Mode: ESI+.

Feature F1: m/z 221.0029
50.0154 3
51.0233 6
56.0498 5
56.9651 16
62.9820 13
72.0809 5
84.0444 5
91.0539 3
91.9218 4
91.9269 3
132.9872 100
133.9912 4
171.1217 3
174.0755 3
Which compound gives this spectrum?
Low-mass fragments fit 51.0233 C4H3+. Tentative formulas, best first: C7H10O4PS+, score 0.09. RT = 82 s

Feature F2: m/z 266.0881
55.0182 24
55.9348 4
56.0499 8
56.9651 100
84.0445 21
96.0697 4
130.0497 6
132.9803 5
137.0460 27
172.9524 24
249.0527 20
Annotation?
Losses from the precursor: C5H7NO3 to 137.0460. Low-mass fragments fit 130.0497 C5H8NO3+, 84.0445 C4H6NO+, 56.0499 C3H6N+, 55.0182 C3H3O+. RT = 101 s

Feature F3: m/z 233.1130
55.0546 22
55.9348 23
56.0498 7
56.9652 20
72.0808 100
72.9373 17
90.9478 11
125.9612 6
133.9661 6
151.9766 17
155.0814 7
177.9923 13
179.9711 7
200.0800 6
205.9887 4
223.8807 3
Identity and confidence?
Ion formula probably C9H17N2O5+. RT = 98 s.
Ranked candidates for C9H16N2O5 [M+H]+: H-val-asp-oh, CC(C)C(N)C(=O)NC(CC(=O)O)C(=O)O 0.30 | none of these 0.70
Peaks: 55.0546: C4H7+ | 56.0498: C3H6N+ | 72.0808: C4H10N+ | 155.0814: C7H11N2O2+ (C2H6O3 lost)

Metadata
Source: Homo sapiens
Mass spectrometer: Q Exactive
Clinical group: first episode psychosis
Material: plasma
Study: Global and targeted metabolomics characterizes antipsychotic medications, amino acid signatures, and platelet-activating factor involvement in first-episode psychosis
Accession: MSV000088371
